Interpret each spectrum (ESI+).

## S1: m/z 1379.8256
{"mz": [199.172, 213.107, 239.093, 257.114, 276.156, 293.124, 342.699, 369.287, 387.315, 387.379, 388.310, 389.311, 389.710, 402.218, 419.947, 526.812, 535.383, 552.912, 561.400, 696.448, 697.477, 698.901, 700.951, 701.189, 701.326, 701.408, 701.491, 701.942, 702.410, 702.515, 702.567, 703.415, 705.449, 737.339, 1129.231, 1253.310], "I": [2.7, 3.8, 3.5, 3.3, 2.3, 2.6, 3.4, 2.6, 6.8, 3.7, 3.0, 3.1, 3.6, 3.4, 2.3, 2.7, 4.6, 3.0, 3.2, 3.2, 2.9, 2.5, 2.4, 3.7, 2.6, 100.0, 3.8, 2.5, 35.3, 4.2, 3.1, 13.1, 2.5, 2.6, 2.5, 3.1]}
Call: Best ion formula, uncertain: C68H124NaO26+. Another ion of the same compound would help confirm this. Some main peaks are unassigned, so the spectrum may be mixed. tR 7.6 min.

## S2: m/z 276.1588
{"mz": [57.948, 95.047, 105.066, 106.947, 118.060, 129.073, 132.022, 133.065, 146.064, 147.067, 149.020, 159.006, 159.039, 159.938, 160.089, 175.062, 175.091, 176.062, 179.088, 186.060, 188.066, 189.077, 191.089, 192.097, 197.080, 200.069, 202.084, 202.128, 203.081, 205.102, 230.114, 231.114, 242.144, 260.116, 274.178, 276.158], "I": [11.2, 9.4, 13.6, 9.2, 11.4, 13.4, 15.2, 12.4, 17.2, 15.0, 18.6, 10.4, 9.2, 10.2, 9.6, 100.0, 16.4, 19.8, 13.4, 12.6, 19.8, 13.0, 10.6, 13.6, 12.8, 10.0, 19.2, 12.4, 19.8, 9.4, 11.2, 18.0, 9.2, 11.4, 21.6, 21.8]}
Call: Composition C16H22NO3+; not identified further. This scan alone may not settle the call. Some main peaks are unassigned, so the spectrum may be mixed. tR 6.8 min.

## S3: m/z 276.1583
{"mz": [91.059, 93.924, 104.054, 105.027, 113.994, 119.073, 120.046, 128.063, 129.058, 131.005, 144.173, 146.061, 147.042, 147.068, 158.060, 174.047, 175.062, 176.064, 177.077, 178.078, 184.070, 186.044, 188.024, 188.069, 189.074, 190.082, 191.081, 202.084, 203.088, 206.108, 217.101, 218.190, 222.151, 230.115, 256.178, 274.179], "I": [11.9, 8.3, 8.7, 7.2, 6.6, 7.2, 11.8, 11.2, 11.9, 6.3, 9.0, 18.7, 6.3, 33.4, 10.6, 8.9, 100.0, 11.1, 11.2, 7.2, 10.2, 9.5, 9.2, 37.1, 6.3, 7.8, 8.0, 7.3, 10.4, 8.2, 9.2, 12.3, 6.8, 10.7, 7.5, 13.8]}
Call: Likely formula C16H21NO3 ([M+H]+, ion C16H22NO3+). (p = 0.82). tR 7.9 min.
Fragment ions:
m/z 146.061 C9H8NO+ (loss of C7H14O2)
m/z 158.060 C10H8NO+ (loss of C6H14O2)
m/z 188.069 C11H10NO2+ (loss of C5H12O)
m/z 202.084 C12H12NO2+ (loss of C4H10O)

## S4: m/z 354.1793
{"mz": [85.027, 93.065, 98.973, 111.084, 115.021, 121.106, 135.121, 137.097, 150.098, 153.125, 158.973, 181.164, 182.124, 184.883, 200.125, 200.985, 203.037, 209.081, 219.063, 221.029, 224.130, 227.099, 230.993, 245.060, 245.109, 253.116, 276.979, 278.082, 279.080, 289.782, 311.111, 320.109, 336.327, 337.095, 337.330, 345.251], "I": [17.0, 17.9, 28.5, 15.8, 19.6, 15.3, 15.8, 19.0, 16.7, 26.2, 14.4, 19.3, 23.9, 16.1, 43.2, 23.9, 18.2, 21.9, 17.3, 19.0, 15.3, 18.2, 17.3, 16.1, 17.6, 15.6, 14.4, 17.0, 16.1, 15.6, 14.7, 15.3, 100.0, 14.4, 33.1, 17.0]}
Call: Low-mass fragments fit 137.097 C9H13O+. No formula scored well. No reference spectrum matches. tR 6.9 min.

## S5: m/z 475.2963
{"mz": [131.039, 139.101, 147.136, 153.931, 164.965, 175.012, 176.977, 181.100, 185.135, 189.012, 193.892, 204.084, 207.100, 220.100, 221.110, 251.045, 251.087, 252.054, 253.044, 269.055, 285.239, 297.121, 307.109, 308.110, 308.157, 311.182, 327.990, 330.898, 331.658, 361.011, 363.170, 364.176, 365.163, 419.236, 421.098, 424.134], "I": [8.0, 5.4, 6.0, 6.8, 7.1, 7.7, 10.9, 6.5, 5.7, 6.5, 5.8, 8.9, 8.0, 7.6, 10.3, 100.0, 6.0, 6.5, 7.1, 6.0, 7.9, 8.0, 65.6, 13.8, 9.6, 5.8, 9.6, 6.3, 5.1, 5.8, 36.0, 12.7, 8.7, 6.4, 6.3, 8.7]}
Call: Likely formula C28H43O4P ([M+H]+, ion C28H44O4P+). Likely class: Organic phosphoric acids and derivatives. (p = 0.74). tR 8.4 min.
Fragment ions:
m/z 251.045 C12H12O4P+
m/z 307.109 C16H20O4P+ (loss of C12H24)
m/z 363.170 C20H28O4P+ (loss of C8H16)
m/z 419.236 C24H36O4P+ (loss of C4H8)
Ranked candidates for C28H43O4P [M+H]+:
CC(C)(C)CC(C)(C)c1ccc(OP(=O)(O)Oc2ccc(C(C)(C)CC(C)(C)C)cc2)cc1 (0.22)
bis(4-tert-butylphenyl) 2-ethylhexyl phosphate, CCCCC(CC)COP(=O)(Oc1ccc(C(C)(C)C)cc1)Oc1ccc(C(C)(C)C)cc1 (0.07)
bis(2,4-ditert-butylphenyl) hydrogen phosphate, CC(C)(C)c1ccc(OP(=O)(O)Oc2ccc(C(C)(C)C)cc2C(C)(C)C)c(C(C)(C)C)c1 (0.07)
bis(4-octylphenyl) hydrogen phosphate, CCCCCCCCc1ccc(OP(=O)(O)Oc2ccc(CCCCCCCC)cc2)cc1 (0.04)
other (0.60)

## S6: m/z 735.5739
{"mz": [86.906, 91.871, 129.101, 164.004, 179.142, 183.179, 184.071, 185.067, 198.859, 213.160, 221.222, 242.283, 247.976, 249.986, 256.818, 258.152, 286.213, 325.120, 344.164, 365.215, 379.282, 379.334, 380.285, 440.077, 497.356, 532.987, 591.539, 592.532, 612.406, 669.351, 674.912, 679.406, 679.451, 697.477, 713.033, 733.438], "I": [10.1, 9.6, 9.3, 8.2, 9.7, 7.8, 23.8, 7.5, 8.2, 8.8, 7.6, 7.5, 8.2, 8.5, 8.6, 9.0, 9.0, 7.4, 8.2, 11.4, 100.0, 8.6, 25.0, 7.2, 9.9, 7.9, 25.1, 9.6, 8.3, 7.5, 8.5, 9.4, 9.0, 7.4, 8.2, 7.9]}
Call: Best ion formula, uncertain: C42H80NaO8+. This scan alone may not settle the call. (p = 0.89). tR 8.6 min.
Fragment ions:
m/z 179.142 C12H19O+
m/z 365.215 C17H33O8+

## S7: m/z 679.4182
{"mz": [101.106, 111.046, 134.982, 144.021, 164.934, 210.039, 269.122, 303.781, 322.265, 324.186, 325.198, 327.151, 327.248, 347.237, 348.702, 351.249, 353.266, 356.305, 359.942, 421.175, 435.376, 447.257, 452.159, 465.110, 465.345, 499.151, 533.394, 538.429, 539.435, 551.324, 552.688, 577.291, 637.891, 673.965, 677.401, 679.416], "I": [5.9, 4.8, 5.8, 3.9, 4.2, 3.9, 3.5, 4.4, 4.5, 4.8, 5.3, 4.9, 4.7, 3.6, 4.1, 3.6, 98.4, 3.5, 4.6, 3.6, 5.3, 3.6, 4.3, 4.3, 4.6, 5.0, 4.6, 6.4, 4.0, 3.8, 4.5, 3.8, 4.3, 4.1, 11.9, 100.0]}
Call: Best ion formula, uncertain: C39H60NaO8+. Another ion of the same compound would help confirm this. (p = 0.72). tR 8.5 min.
Fragment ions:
m/z 327.248 C17H36NaO4+
m/z 679.416 C39H60NaO8+ precursor

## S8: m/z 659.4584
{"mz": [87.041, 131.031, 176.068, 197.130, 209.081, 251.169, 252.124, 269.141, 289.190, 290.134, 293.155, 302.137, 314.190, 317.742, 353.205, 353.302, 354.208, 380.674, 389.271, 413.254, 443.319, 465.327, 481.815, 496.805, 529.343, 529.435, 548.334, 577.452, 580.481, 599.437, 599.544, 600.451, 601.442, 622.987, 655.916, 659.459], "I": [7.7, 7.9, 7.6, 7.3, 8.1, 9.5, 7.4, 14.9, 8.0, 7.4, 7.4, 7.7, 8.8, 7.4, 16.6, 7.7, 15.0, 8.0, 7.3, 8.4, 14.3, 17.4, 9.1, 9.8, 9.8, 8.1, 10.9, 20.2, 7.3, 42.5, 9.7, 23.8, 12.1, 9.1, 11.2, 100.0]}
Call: Likely formula C36H64N2O7 ([M+Na]+, ion C36H64N2NaO7+). This scan alone may not settle the call. (p = 0.83). tR 9.8 min.
Fragment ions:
m/z 131.031 C3H8NaO4+
m/z 176.068 C8H11NNaO2+
m/z 209.081 C11H13O4+
m/z 290.134 C14H21NNaO4+
m/z 413.254 C22H37O7+
m/z 599.437 C34H60N2NaO5+ (loss of C2H4O2)
m/z 659.459 C36H64N2NaO7+ precursor

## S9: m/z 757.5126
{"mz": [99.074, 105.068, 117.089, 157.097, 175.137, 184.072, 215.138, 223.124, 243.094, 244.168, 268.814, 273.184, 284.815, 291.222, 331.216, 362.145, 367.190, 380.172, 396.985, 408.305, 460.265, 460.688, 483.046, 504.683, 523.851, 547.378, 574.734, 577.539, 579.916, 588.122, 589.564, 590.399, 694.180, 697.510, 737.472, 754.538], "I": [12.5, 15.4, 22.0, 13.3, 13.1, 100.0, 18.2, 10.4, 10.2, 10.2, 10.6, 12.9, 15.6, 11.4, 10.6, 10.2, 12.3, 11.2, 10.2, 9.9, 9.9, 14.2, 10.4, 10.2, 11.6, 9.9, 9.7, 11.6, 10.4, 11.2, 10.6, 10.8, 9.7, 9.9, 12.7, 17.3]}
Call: Best ion formula, uncertain: C40H74N2O9P+. (p = 0.58). tR 9.6 min.
Fragment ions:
m/z 105.068 C8H9+
m/z 117.089 C6H13O2+
m/z 157.097 C7H13N2O2+
m/z 184.072 C5H15NO4P+
m/z 215.138 C10H19N2O3+
m/z 244.168 C16H22NO+
m/z 273.184 C18H25O2+
m/z 460.265 C19H43NO9P+
m/z 589.564 C38H73N2O2+ (loss of C2HO7P)
Ranked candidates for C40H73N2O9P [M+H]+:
SM(d17:2(4E,8Z)/5-iso PGF2VI), CCCCCCCCC=CCCC=CC(O)C(COP(=O)([O-])OCC[N+](C)(C)C)NC(=O)CC=CCC1C(O)CC(O)C1C=CC(O)CCCCC (0.04)
other (0.96)

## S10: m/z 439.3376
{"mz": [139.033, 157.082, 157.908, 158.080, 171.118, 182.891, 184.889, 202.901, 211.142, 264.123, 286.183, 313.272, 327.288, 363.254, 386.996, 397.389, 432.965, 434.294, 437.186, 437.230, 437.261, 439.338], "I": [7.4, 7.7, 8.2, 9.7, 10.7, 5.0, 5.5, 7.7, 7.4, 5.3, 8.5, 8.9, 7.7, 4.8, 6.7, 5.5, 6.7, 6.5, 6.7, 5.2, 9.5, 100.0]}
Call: Best ion formula, uncertain: C24H48NaO5+. Another ion of the same compound would help confirm this. tR 9.7 min.

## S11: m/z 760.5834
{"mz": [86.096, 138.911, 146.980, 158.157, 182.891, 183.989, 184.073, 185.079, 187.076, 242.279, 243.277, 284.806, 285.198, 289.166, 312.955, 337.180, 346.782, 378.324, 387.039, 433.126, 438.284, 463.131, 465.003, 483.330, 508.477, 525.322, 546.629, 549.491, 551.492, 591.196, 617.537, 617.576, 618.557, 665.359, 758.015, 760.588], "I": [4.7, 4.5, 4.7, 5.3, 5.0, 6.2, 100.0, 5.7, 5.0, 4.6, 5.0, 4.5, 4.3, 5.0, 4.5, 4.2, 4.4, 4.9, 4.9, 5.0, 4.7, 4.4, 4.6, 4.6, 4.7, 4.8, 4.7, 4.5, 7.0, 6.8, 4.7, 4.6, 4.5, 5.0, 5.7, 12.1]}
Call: Likely the lipid PC 34:1 (C42H82NO8P, [M+H]+). (p = 0.75). tR 9.6 min.
Fragment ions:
m/z 86.096 C5H12N+
m/z 184.073 C5H15NO4P+
m/z 187.076 C12H11O2+
m/z 337.180 C22H25O3+
m/z 618.557 C36H77NO4P+ (loss of C6H6O4)
m/z 760.588 C42H83NO8P+ precursor

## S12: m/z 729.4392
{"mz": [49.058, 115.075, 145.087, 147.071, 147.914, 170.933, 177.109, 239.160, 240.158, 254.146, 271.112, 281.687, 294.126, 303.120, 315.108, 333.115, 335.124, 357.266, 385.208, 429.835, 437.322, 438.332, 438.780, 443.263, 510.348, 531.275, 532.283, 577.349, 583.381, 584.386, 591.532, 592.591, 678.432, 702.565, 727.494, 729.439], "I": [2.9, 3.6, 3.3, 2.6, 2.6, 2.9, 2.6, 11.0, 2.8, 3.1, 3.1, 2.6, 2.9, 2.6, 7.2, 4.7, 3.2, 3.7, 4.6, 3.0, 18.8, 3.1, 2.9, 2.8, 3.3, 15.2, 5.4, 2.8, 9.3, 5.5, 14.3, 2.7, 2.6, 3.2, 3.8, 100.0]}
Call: Likely formula C36H66O13 ([M+Na]+, ion C36H66NaO13+). This scan alone may not settle the call. (p = 0.81). tR 8.3 min.
Fragment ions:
m/z 115.075 C6H11O2+
m/z 145.087 C7H13O3+
m/z 239.160 C12H24NaO3+
m/z 271.112 C20H15O+
m/z 315.108 C14H19O8+
m/z 385.208 C16H33O10+
m/z 729.439 C36H66NaO13+ precursor
Ranked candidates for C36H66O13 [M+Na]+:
CCCCCCCCCC(CC(=O)O)OC(=O)CC(CCCCCCCCC)OC1OC(C)C(O)C(O)C1OC1OC(C)C(O)C(O)C1O (0.39)
other (0.61)

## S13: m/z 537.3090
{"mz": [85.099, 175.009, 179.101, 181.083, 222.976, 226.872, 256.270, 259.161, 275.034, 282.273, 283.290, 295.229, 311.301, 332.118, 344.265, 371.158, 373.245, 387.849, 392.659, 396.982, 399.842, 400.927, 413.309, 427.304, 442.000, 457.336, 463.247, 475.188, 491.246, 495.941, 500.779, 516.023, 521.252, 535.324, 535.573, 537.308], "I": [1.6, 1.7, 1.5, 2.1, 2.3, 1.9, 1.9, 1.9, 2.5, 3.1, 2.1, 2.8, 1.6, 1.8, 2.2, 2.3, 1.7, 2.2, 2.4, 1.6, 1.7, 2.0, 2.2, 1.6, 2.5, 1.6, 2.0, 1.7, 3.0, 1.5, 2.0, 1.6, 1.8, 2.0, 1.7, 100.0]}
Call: Best ion formula, uncertain: C31H47NaO4P+. Another ion of the same compound would help confirm this. tR 9.6 min.

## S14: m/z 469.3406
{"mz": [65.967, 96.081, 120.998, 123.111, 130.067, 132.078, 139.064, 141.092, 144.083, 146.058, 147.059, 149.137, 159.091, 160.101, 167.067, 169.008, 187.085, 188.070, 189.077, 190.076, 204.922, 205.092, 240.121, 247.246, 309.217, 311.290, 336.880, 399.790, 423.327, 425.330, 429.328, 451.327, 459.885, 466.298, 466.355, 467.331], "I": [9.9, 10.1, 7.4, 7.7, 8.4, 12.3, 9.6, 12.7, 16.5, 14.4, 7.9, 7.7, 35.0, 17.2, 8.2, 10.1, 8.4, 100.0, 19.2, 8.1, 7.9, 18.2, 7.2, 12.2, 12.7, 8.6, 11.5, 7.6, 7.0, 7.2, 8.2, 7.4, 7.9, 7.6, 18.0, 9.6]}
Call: Likely the lipid FA 18:1 amide of tryptophan (C29H44N2O3, [M+H]+). (p = 0.75). tR 8.7 min.
Fragment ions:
m/z 96.081 C6H10N+
m/z 141.092 C8H13O2+
m/z 146.058 C9H8NO+
m/z 159.091 C10H11N2+
m/z 187.085 C11H11N2O+
m/z 188.070 C11H10NO2+
m/z 309.217 C17H29N2O3+ (loss of C12H16)
m/z 451.327 C29H43N2O2+ (loss of H2O)

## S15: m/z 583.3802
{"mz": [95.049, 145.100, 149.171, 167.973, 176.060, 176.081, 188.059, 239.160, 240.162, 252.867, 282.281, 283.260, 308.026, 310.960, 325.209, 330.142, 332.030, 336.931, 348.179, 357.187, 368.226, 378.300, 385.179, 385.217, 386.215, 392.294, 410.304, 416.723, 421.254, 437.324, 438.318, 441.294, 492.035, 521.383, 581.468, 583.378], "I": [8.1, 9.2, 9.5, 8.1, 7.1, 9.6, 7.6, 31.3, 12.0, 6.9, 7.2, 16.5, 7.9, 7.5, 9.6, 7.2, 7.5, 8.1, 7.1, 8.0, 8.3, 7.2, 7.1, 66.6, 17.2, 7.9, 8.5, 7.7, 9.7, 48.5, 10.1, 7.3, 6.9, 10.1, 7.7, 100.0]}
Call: Neutral losses: C6H10O4 to 437.324. Low-mass fragments fit 145.100 C11H13+. No formula scored well. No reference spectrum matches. tR 8.8 min.

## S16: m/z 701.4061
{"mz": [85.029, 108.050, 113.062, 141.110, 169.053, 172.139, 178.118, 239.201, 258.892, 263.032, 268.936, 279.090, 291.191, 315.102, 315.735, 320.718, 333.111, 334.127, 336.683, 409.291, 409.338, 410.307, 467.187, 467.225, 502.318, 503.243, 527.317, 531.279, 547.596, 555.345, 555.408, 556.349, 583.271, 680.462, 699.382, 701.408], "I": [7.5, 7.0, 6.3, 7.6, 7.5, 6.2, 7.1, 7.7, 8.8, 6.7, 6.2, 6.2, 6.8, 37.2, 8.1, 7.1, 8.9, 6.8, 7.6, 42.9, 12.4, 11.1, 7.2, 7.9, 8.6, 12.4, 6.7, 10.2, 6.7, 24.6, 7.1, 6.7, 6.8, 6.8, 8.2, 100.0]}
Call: Best ion formula, uncertain: C34H62NaO13+. This scan alone may not settle the call. (p = 0.81). tR 7.6 min.
Fragment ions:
m/z 85.029 C4H5O2+
m/z 239.201 C15H27O2+
m/z 268.936 C3H2NaO13+
m/z 291.191 C16H28NaO3+
m/z 467.225 C22H36NaO9+
m/z 555.345 C28H52NaO9+ (loss of C6H10O4)
m/z 555.408 C28H59O10+ (loss of C6H3NaO3)
m/z 701.408 C34H62NaO13+ precursor

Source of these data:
Source given for the study: Homo sapiens
Acquired on: maXis
Preparation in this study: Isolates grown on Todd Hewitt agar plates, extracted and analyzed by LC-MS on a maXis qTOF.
Run details: medium: Todd Hewitt agar; material: clinical isolate from cystic fibrosis patient
Project: CF Strains Todd Hewitt Agar
